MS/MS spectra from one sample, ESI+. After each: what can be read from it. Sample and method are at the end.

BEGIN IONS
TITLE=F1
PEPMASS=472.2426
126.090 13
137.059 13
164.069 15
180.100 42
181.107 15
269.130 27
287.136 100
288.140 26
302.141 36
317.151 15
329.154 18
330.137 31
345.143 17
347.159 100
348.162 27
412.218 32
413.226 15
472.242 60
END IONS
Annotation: Likely formula C25H33N3O6 ([M+H]+, ion C25H34N3O6+). (p = 0.84). RT 348 s.

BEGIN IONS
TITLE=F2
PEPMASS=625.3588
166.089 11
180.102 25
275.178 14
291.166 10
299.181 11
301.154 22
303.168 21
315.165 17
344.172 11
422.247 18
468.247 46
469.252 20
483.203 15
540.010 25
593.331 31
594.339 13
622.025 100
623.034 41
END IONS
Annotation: Likely formula C34H48N4O7 ([M+H]+, ion C34H49N4O7+). This scan alone may not settle the call. (p = 0.78). RT 349 s.

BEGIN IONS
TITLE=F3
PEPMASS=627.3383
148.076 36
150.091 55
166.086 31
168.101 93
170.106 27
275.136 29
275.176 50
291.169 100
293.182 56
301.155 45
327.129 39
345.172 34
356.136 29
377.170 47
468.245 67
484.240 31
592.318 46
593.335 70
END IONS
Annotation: Likely formula C33H46N4O8 ([M+H]+, ion C33H47N4O8+). Class: Tetrapyrroles and derivatives. This scan alone may not settle the call. (p = 0.86). RT 356 s.

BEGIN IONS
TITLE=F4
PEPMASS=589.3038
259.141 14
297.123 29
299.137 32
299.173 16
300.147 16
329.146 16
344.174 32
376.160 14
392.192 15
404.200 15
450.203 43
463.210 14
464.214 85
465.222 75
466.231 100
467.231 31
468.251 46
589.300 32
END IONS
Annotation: Likely formula C33H40N4O6 ([M+H]+, ion C33H41N4O6+). Class: Tetrapyrroles and derivatives. This scan alone may not settle the call. (p = 0.87). RT 362 s.

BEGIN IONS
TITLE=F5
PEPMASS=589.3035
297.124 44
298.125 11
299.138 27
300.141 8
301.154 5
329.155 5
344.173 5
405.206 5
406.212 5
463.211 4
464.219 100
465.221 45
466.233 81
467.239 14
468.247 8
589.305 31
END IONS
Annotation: Likely formula C33H40N4O6 ([M+H]+, ion C33H41N4O6+). Class: Tetrapyrroles and derivatives. (p = 0.79). RT 364 s.
Candidates for C33H40N4O6 [M+H]+, with the chance of each: CCC1=C(C)C(C=c2[nH]c(=Cc3[nH]c(CC4NC(=O)C(C)=C4CC)c(C)c3CCC(=O)O)c(CCC(=O)O)c2C)=NC1=O, p=47%; other, p=53%

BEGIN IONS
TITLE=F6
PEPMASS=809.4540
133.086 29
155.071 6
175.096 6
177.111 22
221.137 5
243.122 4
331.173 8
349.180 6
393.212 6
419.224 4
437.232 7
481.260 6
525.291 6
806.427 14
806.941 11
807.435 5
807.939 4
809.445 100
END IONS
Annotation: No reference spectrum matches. No confident formula. Small ions: 155.071 C8H11O3+. RT 314 s.

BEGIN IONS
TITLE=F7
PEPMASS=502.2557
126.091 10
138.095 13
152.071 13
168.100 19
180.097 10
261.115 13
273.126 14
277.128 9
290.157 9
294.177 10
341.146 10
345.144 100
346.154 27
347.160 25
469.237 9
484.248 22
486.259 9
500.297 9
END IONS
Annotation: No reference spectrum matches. No confident formula. Precursor loses H2O to 484.248. Small ions: 152.071 C8H10NO2+. RT 357 s.

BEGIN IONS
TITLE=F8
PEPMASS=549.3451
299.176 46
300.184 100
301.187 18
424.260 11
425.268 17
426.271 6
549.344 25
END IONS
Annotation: Tentative composition C32H45N4O4+. This scan alone may not settle the call. (p = 0.51). RT 363 s.

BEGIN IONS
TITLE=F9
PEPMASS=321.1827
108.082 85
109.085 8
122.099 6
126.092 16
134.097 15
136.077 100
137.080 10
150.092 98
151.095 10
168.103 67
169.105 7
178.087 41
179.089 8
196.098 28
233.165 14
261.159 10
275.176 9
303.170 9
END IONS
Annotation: Likely formula C17H24N2O4 ([M+H]+, ion C17H25N2O4+). (p = 0.89). RT 305 s.

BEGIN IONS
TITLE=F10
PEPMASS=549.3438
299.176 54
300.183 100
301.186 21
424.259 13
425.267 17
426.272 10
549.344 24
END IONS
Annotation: Likely formula C32H44N4O4 ([M+H]+, ion C32H45N4O4+). This scan alone may not settle the call. (p = 0.71). RT 361 s.

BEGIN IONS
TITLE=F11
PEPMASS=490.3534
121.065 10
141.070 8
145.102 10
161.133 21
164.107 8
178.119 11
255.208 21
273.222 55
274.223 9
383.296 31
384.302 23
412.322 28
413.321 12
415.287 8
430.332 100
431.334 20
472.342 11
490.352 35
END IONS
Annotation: Tentative composition C29H48NO5+. This scan alone may not settle the call. (p = 0.78). RT 370 s.

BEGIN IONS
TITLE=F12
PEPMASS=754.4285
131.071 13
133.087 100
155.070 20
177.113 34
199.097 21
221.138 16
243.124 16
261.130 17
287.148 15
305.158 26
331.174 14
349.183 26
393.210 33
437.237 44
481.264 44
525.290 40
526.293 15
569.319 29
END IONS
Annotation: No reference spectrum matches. No confident formula. Small ions: 133.087 C6H13O3+, 131.071 C6H11O3+. RT 310 s.

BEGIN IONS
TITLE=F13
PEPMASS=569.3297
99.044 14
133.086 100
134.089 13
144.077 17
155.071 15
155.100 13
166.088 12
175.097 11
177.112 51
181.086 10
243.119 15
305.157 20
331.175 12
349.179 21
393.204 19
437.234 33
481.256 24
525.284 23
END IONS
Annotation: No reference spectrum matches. No confident formula. RT 319 s.

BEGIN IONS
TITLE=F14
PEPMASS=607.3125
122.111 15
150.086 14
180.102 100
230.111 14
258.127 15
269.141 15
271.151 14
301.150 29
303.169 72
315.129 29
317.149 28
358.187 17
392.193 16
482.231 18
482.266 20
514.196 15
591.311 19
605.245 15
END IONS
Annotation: Likely formula C33H42N4O7 ([M+H]+, ion C33H43N4O7+). Class: Tetrapyrroles and derivatives. This scan alone may not settle the call. (p = 0.82). RT 349 s.

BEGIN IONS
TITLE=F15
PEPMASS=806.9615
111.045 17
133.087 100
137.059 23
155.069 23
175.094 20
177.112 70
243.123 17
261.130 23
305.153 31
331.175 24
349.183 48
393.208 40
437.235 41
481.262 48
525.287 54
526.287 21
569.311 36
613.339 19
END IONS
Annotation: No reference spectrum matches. No confident formula. Small ions: 133.087 C6H13O3+. RT 315 s.

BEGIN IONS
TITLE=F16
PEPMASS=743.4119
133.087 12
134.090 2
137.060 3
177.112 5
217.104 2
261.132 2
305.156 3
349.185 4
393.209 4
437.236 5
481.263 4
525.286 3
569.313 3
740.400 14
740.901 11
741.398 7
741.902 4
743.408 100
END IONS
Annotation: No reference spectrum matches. No confident formula. RT 307 s.

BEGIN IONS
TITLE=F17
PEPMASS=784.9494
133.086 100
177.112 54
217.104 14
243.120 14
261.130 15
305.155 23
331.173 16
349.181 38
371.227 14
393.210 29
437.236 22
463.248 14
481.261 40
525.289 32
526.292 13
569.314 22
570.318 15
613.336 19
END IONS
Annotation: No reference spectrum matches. No confident formula. RT 313 s.

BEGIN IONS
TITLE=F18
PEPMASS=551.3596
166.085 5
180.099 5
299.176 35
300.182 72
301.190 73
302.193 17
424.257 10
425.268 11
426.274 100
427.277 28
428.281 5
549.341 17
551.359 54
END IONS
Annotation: Tentative composition C32H47N4O4+. (p = 0.50). RT 371 s.

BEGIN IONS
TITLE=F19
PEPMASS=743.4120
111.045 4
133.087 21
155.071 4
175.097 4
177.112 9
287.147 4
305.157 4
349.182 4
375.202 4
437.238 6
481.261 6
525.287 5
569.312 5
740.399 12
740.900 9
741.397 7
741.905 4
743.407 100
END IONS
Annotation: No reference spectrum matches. No confident formula. Small ions: 155.071 C8H11O3+, 111.045 C6H7O2+. RT 309 s.

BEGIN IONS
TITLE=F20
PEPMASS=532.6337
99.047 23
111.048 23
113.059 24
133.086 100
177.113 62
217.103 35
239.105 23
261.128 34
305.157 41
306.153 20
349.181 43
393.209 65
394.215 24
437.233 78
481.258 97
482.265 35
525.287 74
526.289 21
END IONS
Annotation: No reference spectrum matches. No confident formula. RT 317 s.

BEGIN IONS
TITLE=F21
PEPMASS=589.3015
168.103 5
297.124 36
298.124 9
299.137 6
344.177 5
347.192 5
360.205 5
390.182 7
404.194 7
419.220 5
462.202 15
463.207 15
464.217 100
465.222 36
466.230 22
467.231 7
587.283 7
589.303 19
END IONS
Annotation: Likely formula C33H40N4O6 ([M+H]+, ion C33H41N4O6+). Class: Tetrapyrroles and derivatives. (p = 0.80). RT 375 s.
Candidates for C33H40N4O6 [M+H]+, with the chance of each: CCC1=C(C)C(C=c2[nH]c(=Cc3[nH]c(CC4NC(=O)C(C)=C4CC)c(C)c3CCC(=O)O)c(CCC(=O)O)c2C)=NC1=O, p=47%; other, p=53%

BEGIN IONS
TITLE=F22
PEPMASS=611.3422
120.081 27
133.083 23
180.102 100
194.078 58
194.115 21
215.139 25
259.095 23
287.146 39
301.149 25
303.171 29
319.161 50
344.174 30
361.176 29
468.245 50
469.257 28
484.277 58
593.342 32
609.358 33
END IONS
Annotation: Likely formula C33H46N4O7 ([M+H]+, ion C33H47N4O7+). This scan alone may not settle the call. (p = 0.74). RT 356 s.

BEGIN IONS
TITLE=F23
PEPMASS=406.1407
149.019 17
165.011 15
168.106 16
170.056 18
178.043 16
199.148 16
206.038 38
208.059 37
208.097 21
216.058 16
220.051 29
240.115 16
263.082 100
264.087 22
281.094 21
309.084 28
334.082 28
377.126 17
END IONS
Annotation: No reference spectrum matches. Tentative formulas, best first: C20H22F2N3O2S+ 0.44. RT 360 s.

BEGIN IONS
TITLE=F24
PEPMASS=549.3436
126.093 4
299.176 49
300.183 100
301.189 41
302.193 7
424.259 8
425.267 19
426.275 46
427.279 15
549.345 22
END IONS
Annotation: Likely formula C32H44N4O4 ([M+H]+, ion C32H45N4O4+). Class: Tetrapyrroles and derivatives. This scan alone may not settle the call. (p = 0.89). RT 372 s.

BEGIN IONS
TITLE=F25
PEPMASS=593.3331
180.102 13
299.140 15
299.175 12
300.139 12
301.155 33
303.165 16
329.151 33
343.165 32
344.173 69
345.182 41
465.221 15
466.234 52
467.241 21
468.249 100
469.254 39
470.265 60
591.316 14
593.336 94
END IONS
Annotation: Likely formula C33H44N4O6 ([M+H]+, ion C33H45N4O6+). Class: Tetrapyrroles and derivatives. This scan alone may not settle the call. (p = 0.91). RT 363 s.
Candidates for C33H44N4O6 [M+H]+, with the chance of each: C=CC1=C(C)C(Cc2[nH]c(Cc3[nH]c(CC4NC(=O)C(C)C4CC)c(C)c3CCC(=O)O)c(CCC(=O)O)c2C)NC1=O, p=30%; CCC=C(C)C(Cc1[nH]c(C=C2N=C(CC3NC(=O)C(C)=C3CC)C(C)=C2CCC(=O)O)c(CCC(=O)O)c1C)NC=O, p=4%; other, p=66%

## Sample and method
Organism: Homo sapiens
MS platform: maXis
Study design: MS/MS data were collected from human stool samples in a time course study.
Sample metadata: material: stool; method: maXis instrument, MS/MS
Data set: Human Stool Study from Human Stool
